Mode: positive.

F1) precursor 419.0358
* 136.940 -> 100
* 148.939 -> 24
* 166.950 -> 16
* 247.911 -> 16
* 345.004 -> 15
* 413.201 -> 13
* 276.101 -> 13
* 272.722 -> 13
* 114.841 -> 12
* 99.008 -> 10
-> Reads as inorganic or metal-containing ion. (p = 0.80). Retention 100 s.

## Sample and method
Organism or sample type: Sorghum bicolor
Mass spectrometer: Orbitrap Fusion
Preparation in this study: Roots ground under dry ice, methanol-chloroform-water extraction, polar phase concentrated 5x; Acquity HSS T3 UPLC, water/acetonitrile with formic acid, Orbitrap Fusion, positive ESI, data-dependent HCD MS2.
Strain: accession PI56
Method: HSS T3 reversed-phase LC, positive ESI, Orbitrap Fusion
Material: root
Title: Sorghum Root Metabolomics
